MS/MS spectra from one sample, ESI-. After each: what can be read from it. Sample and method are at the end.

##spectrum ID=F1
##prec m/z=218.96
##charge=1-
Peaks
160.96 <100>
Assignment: Composition C8H5Cl2O3-; not identified further. Class: Benzene and substituted derivatives. Eluted at 1730 s. CE 35.

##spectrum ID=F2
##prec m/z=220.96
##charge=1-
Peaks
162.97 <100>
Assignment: Tentatively 2,4-Dichlorophenoxyacetic acid, O=C(O)COc1ccc(Cl)cc1Cl (C8H6Cl2O3, [M-H]-). What was isolated is the M+2 isotope of that ion. Eluted at 1734 s. CE 35.

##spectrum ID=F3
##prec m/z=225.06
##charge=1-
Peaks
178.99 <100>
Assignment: Ion formula probably C7H13O8-. Eluted at 1733 s. CE 35.

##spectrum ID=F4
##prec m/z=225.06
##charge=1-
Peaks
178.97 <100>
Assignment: Ion formula probably C7H13O8-. This scan alone may not settle the call. Eluted at 1734 s. CE 35.

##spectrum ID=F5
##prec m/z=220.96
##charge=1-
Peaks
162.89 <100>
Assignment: Composition C8H5Cl2O3-; not identified further. What was isolated is the M+2 isotope of that ion. Eluted at 1730 s. CE 35.

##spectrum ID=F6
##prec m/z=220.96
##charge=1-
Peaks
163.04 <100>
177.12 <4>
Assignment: Ion formula probably C8H5Cl2O3-. What was isolated is the M+2 isotope of that ion. Eluted at 1732 s. CE 35.

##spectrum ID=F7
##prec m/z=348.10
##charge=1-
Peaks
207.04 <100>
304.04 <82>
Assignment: Tentatively Ampicillin, CC1(C)SC2C(NC(=O)C(N)c3ccccc3)C(=O)N2C1C(=O)O or a related isomer (C16H19N3O4S, [M-H]-). This scan alone may not settle the call. Eluted at 1731 s. CE 35.
Chance of each structure for C16H19N3O4S [M-H]-: Ampicillin, CC1(C)SC2C(NC(=O)C(N)c3ccccc3)C(=O)N2C1C(=O)O (56%); CC1(C)SC2CN(NC(=O)Cc3ccccc3)C(=O)N2C1C(=O)O (6%); Penicillin T, CC1(C)SC2C(NC(=O)Cc3ccc(N)cc3)C(=O)N2C1C(=O)O (6%); cephradine, CC1=C(C(=O)O)N2C(=O)C(NC(=O)C(N)C3=CCC=CC3)C2SC1 (4%); other (28%)

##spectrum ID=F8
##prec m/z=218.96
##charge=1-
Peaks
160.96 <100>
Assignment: Composition C8H5Cl2O3-; not identified further. Eluted at 1737 s. CE 35.

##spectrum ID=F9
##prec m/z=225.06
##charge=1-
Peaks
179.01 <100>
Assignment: Ion formula probably C7H13O8-. This scan alone may not settle the call. Eluted at 1736 s. CE 35.

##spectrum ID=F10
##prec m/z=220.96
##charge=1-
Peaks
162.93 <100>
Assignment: Composition C8H5Cl2O3-; not identified further. What was isolated is the M+2 isotope of that ion. Eluted at 1728 s. CE 35.

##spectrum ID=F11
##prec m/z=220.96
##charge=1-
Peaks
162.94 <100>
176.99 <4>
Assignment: Ion formula probably C8H5Cl2O3-. What was isolated is the M+2 isotope of that ion. Eluted at 1736 s. CE 35.

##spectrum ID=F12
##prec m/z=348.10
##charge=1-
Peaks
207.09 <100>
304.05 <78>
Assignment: Tentatively Ampicillin, CC1(C)SC2C(NC(=O)C(N)c3ccccc3)C(=O)N2C1C(=O)O or a related isomer (C16H19N3O4S, [M-H]-). This scan alone may not settle the call. Eluted at 1729 s. CE 35.
Chance of each structure for C16H19N3O4S [M-H]-: Ampicillin, CC1(C)SC2C(NC(=O)C(N)c3ccccc3)C(=O)N2C1C(=O)O (56%); CC1(C)SC2CN(NC(=O)Cc3ccccc3)C(=O)N2C1C(=O)O (6%); Penicillin T, CC1(C)SC2C(NC(=O)Cc3ccc(N)cc3)C(=O)N2C1C(=O)O (6%); cephradine, CC1=C(C(=O)O)N2C(=O)C(NC(=O)C(N)C3=CCC=CC3)C2SC1 (4%); other (28%)

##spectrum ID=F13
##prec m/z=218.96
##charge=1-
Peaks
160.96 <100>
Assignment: Composition C8H5Cl2O3-; not identified further. Eluted at 1735 s. CE 35.

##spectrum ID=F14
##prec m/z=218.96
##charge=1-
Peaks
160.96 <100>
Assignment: Ion formula probably C8H5Cl2O3-. Eluted at 1732 s. CE 35.

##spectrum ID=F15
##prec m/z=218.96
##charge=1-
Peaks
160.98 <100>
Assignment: Ion formula probably C8H5Cl2O3-. This scan alone may not settle the call. Eluted at 1733 s. CE 35.

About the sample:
Listed for the study as a whole: Jatropha curcas, blank sample
Acquired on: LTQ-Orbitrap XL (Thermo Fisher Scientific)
This injection: organism: Jatropha curcas; dev stage: stage 2; isolate: KDRI2022_SE15_JC0002; tissue: fruit
Title: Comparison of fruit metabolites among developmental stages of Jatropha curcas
